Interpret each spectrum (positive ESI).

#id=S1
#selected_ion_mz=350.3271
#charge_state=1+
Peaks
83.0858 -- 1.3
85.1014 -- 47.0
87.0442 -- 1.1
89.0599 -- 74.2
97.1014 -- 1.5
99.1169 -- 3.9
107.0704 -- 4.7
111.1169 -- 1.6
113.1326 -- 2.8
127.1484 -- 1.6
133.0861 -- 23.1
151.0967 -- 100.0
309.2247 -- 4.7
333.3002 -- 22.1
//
[M+NH4]+ of C19H40O4; a weak lead is 2-[2-(2-tridecoxyethoxy)ethoxy]ethanol, CCCCCCCCCCCCCOCCOCCOCCO or something close to it. RT = 10.9 min.
Structure candidates for C19H40O4 [M+NH4]+, most likely first: 2-[2-(2-tridecoxyethoxy)ethoxy]ethanol, CCCCCCCCCCCCCOCCOCCOCCO, p=0.57; not listed, p=0.43
Annotated peaks: m/z 333.3002 C19H41O4+ loss of NH3; m/z 151.0967 C6H15O4+; m/z 107.0704 C4H11O3+; m/z 85.1014 C6H13+

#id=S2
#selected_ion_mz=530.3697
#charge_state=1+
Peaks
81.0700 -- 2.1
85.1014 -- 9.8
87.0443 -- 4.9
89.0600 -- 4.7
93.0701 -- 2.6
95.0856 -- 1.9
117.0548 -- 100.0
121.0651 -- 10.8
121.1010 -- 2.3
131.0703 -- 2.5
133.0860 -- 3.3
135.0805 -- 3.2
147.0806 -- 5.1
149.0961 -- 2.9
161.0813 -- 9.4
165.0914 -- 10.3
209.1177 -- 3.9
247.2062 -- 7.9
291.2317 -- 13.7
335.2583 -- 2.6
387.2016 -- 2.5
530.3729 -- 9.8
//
[M+NH4]+ of C28H48O8; a weak lead is CCCCCCCCCc1ccc(OCCOCCOCCOCCOCCOCC(=O)OC)cc1 or something close to it. RT = 10.9 min.
Structure candidates for C28H48O8 [M+NH4]+, most likely first: CCCCCCCCCc1ccc(OCCOCCOCCOCCOCCOCC(=O)OC)cc1, p=0.27; CCCCCCC(C)(C)c1ccc(OCCOCCOCCOCCOCCOCC(=O)OC)cc1 (in silico), p=0.09; not listed, p=0.64
Annotated peaks: m/z 530.3729 C28H52NO8+ precursor; m/z 291.2317 C19H31O2+; m/z 247.2062 C17H27O+; m/z 165.0914 C10H13O2+; m/z 161.0813 C7H13O4+; m/z 147.0806 C10H11O+; m/z 121.0651 C8H9O+; m/z 117.0548 C5H9O3+; m/z 87.0443 C4H7O2+; m/z 85.1014 C6H13+

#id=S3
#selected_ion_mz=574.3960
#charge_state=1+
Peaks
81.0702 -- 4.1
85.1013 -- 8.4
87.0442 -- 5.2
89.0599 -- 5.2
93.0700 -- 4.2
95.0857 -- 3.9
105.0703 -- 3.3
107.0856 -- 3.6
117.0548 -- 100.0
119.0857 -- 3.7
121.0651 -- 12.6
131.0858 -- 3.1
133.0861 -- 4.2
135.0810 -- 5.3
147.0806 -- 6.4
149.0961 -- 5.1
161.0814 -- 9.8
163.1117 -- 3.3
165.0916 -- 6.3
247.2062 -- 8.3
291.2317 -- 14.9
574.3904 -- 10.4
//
[M+NH4]+ of C30H52O9; a weak lead is CCCCCCCCCc1ccc(OCCOCCOCCOCCOCCOCCOCC(=O)OC)cc1 or something close to it. Class: Phenol ethers. RT = 10.9 min.
Structure candidates for C30H52O9 [M+NH4]+, most likely first: CCCCCCCCCc1ccc(OCCOCCOCCOCCOCCOCCOCC(=O)OC)cc1, p=0.41; CCCCCCCCCc1ccc(OCCOCCOCCOCCOCCOCCOCCC(=O)O)cc1, p=0.19; not listed, p=0.40
Annotated peaks: m/z 574.3904 C30H56NO9+ precursor; m/z 291.2317 C19H31O2+; m/z 247.2062 C17H27O+; m/z 165.0916 C10H13O2+; m/z 161.0814 C7H13O4+; m/z 149.0961 C10H13O+; m/z 147.0806 C10H11O+; m/z 135.0810 C9H11O+; m/z 133.0861 C6H13O3+; m/z 121.0651 C8H9O+; m/z 117.0548 C5H9O3+; m/z 93.0700 C7H9+; m/z 89.0599 C4H9O2+; m/z 87.0442 C4H7O2+; m/z 85.1013 C6H13+; m/z 81.0702 C6H9+

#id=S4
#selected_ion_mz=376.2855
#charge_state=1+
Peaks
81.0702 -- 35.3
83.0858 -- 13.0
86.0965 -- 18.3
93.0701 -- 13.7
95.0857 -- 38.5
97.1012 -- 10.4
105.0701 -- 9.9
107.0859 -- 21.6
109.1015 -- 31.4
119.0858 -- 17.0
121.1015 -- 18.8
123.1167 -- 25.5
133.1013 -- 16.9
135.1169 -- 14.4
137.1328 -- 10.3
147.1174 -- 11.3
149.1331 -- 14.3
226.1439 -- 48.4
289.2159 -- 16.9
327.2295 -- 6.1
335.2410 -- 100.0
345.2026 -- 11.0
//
Likely formula C23H37NO3 ([M+H]+, ion C23H38NO3+). RT = 11.0 min.
Annotated peaks: m/z 289.2159 C19H29O2+ loss of C4H9NO; m/z 226.1439 C12H20NO3+; m/z 149.1331 C11H17+; m/z 147.1174 C11H15+; m/z 137.1328 C10H17+; m/z 135.1169 C10H15+; m/z 133.1013 C10H13+; m/z 123.1167 C9H15+; m/z 121.1015 C9H13+; m/z 119.0858 C9H11+; m/z 109.1015 C8H13+; m/z 107.0859 C8H11+; m/z 105.0701 C8H9+; m/z 97.1012 C7H13+; m/z 95.0857 C7H11+; m/z 93.0701 C7H9+; m/z 86.0965 C5H12N+; m/z 83.0858 C6H11+; m/z 81.0702 C6H9+

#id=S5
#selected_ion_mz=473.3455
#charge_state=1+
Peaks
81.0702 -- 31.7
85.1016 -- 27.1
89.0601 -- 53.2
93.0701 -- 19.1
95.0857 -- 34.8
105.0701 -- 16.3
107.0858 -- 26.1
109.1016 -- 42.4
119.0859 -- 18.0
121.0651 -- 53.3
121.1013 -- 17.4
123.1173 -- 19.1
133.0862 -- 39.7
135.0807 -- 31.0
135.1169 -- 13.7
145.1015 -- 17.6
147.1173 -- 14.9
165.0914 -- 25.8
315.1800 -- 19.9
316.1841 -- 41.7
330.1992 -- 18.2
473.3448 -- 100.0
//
Likely formula C24H50O7 ([M+Na]+, ion C24H50NaO7+). This ion alone may not settle the call. RT = 10.9 min.
Annotated peaks: m/z 473.3448 C24H50NaO7+ precursor; m/z 165.0914 C10H13O2+; m/z 147.1173 C11H15+; m/z 145.1015 C11H13+; m/z 135.1169 C10H15+; m/z 135.0807 C9H11O+; m/z 123.1173 C9H15+; m/z 121.1013 C9H13+; m/z 121.0651 C8H9O+; m/z 119.0859 C9H11+; m/z 109.1016 C8H13+; m/z 107.0858 C8H11+; m/z 105.0701 C8H9+; m/z 95.0857 C7H11+; m/z 93.0701 C7H9+; m/z 85.1016 C6H13+; m/z 81.0702 C6H9+

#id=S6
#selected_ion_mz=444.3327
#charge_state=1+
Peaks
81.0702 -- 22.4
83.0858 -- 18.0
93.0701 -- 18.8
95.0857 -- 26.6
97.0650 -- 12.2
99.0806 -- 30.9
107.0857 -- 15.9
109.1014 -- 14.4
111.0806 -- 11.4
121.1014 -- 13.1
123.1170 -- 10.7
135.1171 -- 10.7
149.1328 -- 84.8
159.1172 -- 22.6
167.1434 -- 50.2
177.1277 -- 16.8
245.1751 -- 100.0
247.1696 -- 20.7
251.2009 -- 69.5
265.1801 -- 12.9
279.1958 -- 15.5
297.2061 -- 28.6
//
Ion formula C24H46NO6+; adduct and structure open. A better scan would help confirm this. RT = 10.8 min.
Annotated peaks: m/z 297.2061 C17H29O4+; m/z 251.2009 C16H27O2+; m/z 245.1751 C13H25O4+; m/z 177.1277 C12H17O+; m/z 167.1434 C11H19O+; m/z 159.1172 C12H15+; m/z 149.1328 C11H17+; m/z 135.1171 C10H15+; m/z 123.1170 C9H15+; m/z 121.1014 C9H13+; m/z 111.0806 C7H11O+; m/z 109.1014 C8H13+; m/z 107.0857 C8H11+; m/z 99.0806 C6H11O+; m/z 97.0650 C6H9O+; m/z 95.0857 C7H11+; m/z 93.0701 C7H9+; m/z 83.0858 C6H11+; m/z 81.0702 C6H9+

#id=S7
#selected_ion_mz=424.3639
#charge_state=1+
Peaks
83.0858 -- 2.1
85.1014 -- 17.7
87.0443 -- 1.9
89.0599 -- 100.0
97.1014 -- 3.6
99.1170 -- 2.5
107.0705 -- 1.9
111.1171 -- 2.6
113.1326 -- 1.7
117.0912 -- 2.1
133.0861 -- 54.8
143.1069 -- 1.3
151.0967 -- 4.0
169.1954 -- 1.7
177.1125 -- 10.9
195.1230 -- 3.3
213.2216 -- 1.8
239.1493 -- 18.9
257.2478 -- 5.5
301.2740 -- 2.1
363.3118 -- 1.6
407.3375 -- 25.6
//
Likely Laureth-5, CCCCCCCCCCCCOCCOCCOCCOCCOCCO or a close isomer (C22H46O6, [M+NH4]+). RT = 10.9 min.
Structure candidates for C22H46O6 [M+NH4]+, most likely first: Laureth-5, CCCCCCCCCCCCOCCOCCOCCOCCOCCO, p=0.82; not listed, p=0.18
Annotated peaks: m/z 407.3375 C22H47O6+ loss of NH3; m/z 239.1493 C10H23O6+; m/z 151.0967 C6H15O4+; m/z 85.1014 C6H13+

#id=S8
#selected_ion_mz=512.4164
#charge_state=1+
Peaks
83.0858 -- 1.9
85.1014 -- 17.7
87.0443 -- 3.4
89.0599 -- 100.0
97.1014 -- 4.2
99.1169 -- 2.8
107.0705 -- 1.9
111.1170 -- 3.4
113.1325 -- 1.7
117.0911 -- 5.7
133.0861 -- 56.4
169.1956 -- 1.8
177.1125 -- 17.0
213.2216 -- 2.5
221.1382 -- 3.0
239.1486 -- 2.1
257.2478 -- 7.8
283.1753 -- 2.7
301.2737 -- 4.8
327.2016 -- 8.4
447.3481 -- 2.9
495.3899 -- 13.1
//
Likely Dodecylheptaglycol, CCCCCCCCCCCCOCCOCCOCCOCCOCCOCCOCCO or a close isomer (C26H54O8, [M+NH4]+). RT = 10.9 min.
Structure candidates for C26H54O8 [M+NH4]+, most likely first: Dodecylheptaglycol, CCCCCCCCCCCCOCCOCCOCCOCCOCCOCCOCCO, p=0.70; not listed, p=0.30
Annotated peaks: m/z 495.3899 C26H55O8+ loss of NH3; m/z 327.2016 C14H31O8+; m/z 257.2478 C16H33O2+; m/z 177.1125 C8H17O4+; m/z 133.0861 C6H13O3+; m/z 117.0911 C6H13O2+; m/z 97.1014 C7H13+; m/z 89.0599 C4H9O2+; m/z 85.1014 C6H13+

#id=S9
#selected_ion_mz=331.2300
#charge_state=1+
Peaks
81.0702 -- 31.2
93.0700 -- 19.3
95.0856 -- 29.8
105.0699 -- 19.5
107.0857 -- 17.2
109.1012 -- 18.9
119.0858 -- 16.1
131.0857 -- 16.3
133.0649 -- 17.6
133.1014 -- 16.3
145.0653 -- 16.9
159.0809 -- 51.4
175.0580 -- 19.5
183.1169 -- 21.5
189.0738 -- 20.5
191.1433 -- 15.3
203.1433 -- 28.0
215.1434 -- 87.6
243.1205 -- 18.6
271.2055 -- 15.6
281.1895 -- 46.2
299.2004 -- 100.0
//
Low-mass fragments fit 131.0857 C10H11+, 119.0858 C9H11+, 109.1012 C8H13+, 107.0857 C8H11+, 105.0699 C8H9+, 95.0856 C7H11+, 93.0700 C7H9+, 81.0702 C6H9+. No formula scored well. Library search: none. RT = 10.8 min

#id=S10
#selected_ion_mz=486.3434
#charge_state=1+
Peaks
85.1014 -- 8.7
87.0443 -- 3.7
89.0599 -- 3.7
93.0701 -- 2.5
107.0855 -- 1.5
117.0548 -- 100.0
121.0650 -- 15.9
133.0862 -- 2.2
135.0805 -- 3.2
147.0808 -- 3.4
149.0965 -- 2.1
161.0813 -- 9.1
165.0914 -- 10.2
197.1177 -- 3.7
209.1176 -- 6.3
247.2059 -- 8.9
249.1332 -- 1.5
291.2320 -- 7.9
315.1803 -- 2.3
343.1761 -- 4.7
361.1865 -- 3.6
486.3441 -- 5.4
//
[M+NH4]+ of C26H44O7; a weak lead is CCCCCCCCCc1ccc(OCCOCCOCCOCCOCC(=O)OC)cc1 or something close to it. RT = 11.0 min.
Annotated peaks: m/z 486.3441 C26H48NO7+ precursor; m/z 343.1761 C17H27O7+; m/z 291.2320 C19H31O2+; m/z 247.2059 C17H27O+; m/z 209.1176 C12H17O3+; m/z 165.0914 C10H13O2+; m/z 161.0813 C7H13O4+; m/z 121.0650 C8H9O+; m/z 117.0548 C5H9O3+; m/z 85.1014 C6H13+

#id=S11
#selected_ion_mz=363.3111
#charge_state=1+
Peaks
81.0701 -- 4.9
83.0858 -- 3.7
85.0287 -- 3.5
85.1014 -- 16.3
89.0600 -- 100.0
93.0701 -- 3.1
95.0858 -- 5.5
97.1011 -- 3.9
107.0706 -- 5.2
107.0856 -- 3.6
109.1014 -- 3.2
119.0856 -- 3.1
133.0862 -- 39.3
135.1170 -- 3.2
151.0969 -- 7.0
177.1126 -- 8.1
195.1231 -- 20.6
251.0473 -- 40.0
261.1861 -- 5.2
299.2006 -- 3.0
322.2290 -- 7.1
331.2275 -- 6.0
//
[M+H]+ of C20H42O5; a weak lead is 3,6,9,12-Tetraoxatetracosan-1-ol, CCCCCCCCCCCCOCCOCCOCCOCCO or something close to it. RT = 10.9 min.
Structure candidates for C20H42O5 [M+H]+, most likely first: 3,6,9,12-Tetraoxatetracosan-1-ol, CCCCCCCCCCCCOCCOCCOCCOCCO, p=0.66; 2-[2-[2-[2-(3-methylundecoxy)ethoxy]ethoxy]ethoxy]ethanol, CCCCCCCCC(C)CCOCCOCCOCCOCCO, p=0.04; not listed, p=0.30
Annotated peaks: m/z 195.1231 C8H19O5+; m/z 151.0969 C6H15O4+; m/z 107.0706 C4H11O3+; m/z 95.0858 C7H11+; m/z 85.1014 C6H13+; m/z 81.0701 C6H9+

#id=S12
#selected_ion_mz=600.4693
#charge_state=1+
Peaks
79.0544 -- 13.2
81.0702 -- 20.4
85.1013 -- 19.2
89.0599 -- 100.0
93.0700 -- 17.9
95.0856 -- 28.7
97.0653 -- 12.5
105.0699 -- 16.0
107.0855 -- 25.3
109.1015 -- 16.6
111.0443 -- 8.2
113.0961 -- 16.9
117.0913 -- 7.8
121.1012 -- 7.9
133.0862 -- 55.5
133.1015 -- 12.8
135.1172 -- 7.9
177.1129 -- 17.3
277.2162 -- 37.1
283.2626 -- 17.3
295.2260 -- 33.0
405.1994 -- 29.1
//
Likely Polidocanol, CCCCCCCCCCCCOCCOCCOCCOCCOCCOCCOCCOCCOCCO or a close isomer (C30H62O10, [M+NH4]+). A better scan would help confirm this. RT = 10.9 min.
Structure candidates for C30H62O10 [M+NH4]+, most likely first: Polidocanol, CCCCCCCCCCCCOCCOCCOCCOCCOCCOCCOCCOCCOCCO, p=0.73; CCCCCCCCCCCCC(O)COCCOCCOCCOCCOCCOCCOCCOCCO, p=0.03; not listed, p=0.24
Annotated peaks: m/z 283.2626 C18H35O2+; m/z 277.2162 C18H29O2+; m/z 177.1129 C8H17O4+; m/z 135.1172 C10H15+; m/z 133.1015 C10H13+; m/z 133.0862 C6H13O3+; m/z 121.1012 C9H13+; m/z 117.0913 C6H13O2+; m/z 113.0961 C7H13O+; m/z 111.0443 C6H7O2+; m/z 109.1015 C8H13+; m/z 107.0855 C8H11+; m/z 105.0699 C8H9+; m/z 97.0653 C6H9O+; m/z 95.0856 C7H11+; m/z 93.0700 C7H9+; m/z 89.0599 C4H9O2+; m/z 85.1013 C6H13+; m/z 81.0702 C6H9+; m/z 79.0544 C6H7+

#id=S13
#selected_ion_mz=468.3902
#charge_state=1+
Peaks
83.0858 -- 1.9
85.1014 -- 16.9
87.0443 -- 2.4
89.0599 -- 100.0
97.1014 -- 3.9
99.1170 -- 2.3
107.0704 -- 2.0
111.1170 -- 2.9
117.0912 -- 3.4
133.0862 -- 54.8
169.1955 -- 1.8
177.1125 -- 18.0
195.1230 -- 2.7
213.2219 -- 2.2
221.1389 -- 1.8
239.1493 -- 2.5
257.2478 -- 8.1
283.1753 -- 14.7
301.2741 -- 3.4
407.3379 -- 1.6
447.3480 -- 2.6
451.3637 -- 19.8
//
Likely formula C24H50O7 ([M+NH4]+, ion C24H54NO7+). RT = 10.9 min.
Structure candidates for C24H50O7 [M+NH4]+, most likely first: Hexaethylene glycol monododecyl ether, CCCCCCCCCCCCOCCOCCOCCOCCOCCOCCO, p=0.38; CCCCCCCCCCC(C)OCCOCCOCCOCCOCCOCCO (in silico), p=0.05; not listed, p=0.57
Annotated peaks: m/z 451.3637 C24H51O7+ loss of NH3; m/z 283.1753 C12H27O7+; m/z 257.2478 C16H33O2+; m/z 85.1014 C6H13+

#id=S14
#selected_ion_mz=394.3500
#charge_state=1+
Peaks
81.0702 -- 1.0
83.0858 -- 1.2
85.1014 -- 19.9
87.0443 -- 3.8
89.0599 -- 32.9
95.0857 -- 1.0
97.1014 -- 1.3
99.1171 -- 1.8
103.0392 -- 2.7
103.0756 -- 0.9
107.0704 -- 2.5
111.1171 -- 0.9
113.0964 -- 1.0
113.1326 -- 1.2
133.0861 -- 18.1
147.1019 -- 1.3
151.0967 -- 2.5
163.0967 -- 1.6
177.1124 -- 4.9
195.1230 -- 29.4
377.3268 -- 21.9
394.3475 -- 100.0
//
Low-mass fragments fit 151.0967 C6H15O4+, 133.0861 C6H13O3+, 107.0704 C4H11O3+, 103.0392 C4H7O3+, 99.1171 C7H15+, 89.0599 C4H9O2+, 87.0443 C4H7O2+, 85.1014 C6H13+. Often a marker: 133.0861 (polyethylene glycol unit), 89.0599 (polyethylene glycol unit); isomers are possible. No formula scored well. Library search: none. RT = 10.8 min

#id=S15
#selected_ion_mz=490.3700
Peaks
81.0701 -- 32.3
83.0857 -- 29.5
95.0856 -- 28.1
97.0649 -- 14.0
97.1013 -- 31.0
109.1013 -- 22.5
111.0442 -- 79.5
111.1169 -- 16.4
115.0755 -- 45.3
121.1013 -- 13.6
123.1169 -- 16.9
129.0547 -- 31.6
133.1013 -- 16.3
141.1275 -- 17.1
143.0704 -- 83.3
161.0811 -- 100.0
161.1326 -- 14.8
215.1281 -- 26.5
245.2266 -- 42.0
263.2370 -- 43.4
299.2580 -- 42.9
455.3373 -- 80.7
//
Low-mass fragments fit 161.1326 C12H17+, 161.0811 C7H13O4+, 143.0704 C7H11O3+, 141.1275 C9H17O+, 133.1013 C10H13+, 129.0547 C6H9O3+, 123.1169 C9H15+, 121.1013 C9H13+, 115.0755 C6H11O2+, 111.1169 C8H15+, 111.0442 C6H7O2+, 109.1013 C8H13+, 97.1013 C7H13+, 97.0649 C6H9O+, 95.0856 C7H11+, 83.0857 C6H11+, 81.0701 C6H9+. No formula scored well. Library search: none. RT = 11.0 min

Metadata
Source given for the study: environmental samples
MS platform: Q Exactive
Study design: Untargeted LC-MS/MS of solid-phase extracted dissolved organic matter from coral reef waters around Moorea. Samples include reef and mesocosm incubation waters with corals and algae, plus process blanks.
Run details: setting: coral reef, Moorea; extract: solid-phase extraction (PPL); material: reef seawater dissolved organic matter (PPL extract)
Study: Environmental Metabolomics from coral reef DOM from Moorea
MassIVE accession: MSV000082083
